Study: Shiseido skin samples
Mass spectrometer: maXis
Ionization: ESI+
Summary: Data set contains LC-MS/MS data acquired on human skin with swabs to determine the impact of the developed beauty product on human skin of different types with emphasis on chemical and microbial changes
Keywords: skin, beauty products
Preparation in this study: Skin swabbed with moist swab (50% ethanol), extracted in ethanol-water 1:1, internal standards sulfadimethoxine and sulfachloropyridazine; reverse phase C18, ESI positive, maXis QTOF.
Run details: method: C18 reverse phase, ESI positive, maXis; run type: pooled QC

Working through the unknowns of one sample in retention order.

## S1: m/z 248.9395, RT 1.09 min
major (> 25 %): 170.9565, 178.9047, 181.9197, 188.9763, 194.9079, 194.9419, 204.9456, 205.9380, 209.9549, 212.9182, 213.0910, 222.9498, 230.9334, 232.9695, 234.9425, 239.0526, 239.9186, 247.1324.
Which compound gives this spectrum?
Mass differences fit 2 H2O to 212.9182, 3 H2O to 194.9079.

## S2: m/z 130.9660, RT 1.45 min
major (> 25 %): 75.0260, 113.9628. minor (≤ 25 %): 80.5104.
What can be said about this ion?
Reads as inorganic or metal-containing ion. (p = 0.80)

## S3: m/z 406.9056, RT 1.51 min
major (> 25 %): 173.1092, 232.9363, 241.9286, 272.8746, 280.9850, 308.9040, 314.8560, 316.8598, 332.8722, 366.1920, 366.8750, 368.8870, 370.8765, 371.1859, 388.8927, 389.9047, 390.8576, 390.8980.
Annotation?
Mass differences fit H2O to 388.8927.

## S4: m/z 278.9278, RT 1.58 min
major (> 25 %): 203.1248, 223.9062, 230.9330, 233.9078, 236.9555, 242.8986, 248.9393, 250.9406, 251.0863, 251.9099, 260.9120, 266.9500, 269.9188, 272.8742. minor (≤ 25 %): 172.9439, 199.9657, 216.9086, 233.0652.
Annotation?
Mass differences fit CH3NO to 233.9078.

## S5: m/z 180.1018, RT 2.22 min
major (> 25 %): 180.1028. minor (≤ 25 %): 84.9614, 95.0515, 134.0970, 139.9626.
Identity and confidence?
Likely formula C10H13NO2 ([M+H]+, ion C10H14NO2+).

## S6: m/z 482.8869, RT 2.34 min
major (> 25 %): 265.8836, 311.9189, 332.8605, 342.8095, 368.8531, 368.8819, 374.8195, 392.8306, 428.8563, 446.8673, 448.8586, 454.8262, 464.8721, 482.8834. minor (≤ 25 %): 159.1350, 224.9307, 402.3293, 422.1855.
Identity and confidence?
Mass differences fit 2 H2O to 446.8673, 3 H2O to 428.8563.

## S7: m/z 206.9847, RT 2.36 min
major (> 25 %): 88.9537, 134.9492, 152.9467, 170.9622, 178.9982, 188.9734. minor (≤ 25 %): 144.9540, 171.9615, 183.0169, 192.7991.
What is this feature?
Mass differences fit H2O to 188.9734, 2 H2O to 170.9622.

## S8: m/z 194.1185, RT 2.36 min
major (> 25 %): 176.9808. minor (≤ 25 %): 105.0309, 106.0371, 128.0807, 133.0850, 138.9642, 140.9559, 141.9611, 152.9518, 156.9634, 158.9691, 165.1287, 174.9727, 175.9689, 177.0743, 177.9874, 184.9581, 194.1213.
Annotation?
Reads as inorganic or metal-containing ion. This scan alone may not settle the call. (p = 0.57)

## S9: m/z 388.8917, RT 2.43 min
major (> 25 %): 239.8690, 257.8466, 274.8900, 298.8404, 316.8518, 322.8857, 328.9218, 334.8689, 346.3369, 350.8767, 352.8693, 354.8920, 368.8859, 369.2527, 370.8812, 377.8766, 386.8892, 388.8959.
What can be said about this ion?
Mass differences fit H2O to 370.8812, HF to 368.8859, 2 H2O to 352.8693.

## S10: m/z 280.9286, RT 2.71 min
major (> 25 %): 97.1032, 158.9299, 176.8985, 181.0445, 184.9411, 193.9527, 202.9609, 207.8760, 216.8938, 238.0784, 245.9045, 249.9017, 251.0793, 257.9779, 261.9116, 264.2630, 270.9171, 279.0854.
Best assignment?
Not annotated.

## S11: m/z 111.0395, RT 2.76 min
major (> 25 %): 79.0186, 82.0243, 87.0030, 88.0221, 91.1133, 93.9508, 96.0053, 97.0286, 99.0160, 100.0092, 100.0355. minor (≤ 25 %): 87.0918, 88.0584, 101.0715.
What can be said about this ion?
Unknown.

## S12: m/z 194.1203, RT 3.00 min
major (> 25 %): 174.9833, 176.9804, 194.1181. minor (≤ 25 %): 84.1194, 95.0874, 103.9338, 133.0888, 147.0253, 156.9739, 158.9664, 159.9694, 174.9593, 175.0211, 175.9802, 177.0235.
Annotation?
Reads as inorganic or metal-containing ion. This scan alone may not settle the call. (p = 0.78)

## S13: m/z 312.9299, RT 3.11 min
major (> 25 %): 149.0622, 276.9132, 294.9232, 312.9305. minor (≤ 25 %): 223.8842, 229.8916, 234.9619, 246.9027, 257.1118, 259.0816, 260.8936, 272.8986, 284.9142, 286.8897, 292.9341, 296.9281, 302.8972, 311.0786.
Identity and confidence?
Unassigned.

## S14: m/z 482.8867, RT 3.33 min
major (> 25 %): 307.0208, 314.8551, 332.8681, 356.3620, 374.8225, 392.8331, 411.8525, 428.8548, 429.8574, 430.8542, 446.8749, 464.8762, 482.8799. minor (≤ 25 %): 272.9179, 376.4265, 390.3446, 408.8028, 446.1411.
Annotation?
Mass differences fit H2O to 464.8762, 3 H2O to 428.8548.

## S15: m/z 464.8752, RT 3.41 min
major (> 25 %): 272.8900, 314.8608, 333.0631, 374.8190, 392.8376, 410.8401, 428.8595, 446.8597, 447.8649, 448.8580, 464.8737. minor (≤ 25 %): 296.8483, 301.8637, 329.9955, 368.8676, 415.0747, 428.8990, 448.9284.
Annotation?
Mass differences fit HCl to 428.8990, 3 H2O to 410.8401.

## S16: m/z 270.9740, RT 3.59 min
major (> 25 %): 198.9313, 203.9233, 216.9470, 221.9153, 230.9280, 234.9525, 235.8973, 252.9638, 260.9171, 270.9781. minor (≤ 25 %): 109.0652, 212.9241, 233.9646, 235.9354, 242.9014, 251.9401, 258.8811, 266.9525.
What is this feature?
Mass differences fit H2O to 252.9638, H2O + NH3 to 235.9354, 2 H2O to 234.9525.

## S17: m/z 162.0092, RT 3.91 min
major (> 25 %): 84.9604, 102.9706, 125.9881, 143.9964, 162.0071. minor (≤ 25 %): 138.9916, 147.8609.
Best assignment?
Reads as inorganic or metal-containing ion. (p = 0.80)

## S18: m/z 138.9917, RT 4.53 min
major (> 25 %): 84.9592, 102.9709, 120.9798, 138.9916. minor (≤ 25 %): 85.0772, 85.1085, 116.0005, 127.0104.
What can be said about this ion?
Reads as calcium adduct ion (CaCH7O5+). (p = 0.79)

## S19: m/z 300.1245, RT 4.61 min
major (> 25 %): 268.0975 [C16H14NO3+], 286.1068 [C16H16NO4+]. minor (≤ 25 %): 185.1256, 202.9525, 212.1117, 215.8845, 228.8648, 236.9036, 243.9129, 263.9094, 269.1017, 269.9127, 270.0912, 278.0178, 287.1097, 287.1423, 294.9344, 300.1216 [C17H18NO4+ (precursor)].
What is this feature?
Ion formula probably C17H18NO4+. This scan alone may not settle the call. (p = 0.73).
Ranked candidates for C17H17NO4 [M+H]+: 11% COC(=O)c1cc2cc3c4c(c2oc1=O)CCCN4CCC3 (in silico); 89% other

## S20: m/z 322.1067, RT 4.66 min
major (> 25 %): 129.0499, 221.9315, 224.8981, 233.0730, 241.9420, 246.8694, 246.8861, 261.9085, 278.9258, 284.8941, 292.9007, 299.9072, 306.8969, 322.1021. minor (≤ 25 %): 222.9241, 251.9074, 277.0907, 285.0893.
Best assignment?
Ion formula probably C17H17NNaO4+. Another ion of the same compound would help confirm this. Some main peaks are unassigned, so the spectrum may be mixed.

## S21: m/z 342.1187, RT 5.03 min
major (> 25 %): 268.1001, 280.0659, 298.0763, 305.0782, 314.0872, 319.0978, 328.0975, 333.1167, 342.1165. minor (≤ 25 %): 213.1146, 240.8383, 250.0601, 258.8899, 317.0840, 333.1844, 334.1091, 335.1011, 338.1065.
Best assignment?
Mass differences fit C2H4 to 314.0872.

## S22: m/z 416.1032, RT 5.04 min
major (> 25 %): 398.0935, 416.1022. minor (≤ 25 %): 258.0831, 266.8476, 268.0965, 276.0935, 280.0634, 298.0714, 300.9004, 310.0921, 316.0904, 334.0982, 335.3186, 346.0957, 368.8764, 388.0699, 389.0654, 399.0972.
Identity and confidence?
Mass differences fit H2O to 398.0935, C2H4 to 388.0699.

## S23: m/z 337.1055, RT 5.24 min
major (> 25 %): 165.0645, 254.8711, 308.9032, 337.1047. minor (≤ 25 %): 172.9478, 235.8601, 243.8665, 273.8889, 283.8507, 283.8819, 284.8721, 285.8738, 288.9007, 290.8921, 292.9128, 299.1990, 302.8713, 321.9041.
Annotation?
Ion formula probably C18H18NaO5+. Another ion of the same compound would help confirm this. Some main peaks are unassigned, so the spectrum may be mixed.

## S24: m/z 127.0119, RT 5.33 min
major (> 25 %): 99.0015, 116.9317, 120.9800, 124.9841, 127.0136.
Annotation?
Reads as inorganic or metal-containing ion. This scan alone may not settle the call. (p = 0.64)

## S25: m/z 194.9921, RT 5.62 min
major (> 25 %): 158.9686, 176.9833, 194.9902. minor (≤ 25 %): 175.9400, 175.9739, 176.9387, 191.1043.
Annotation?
Ion formula probably C6H4NaO6+. This scan alone may not settle the call.
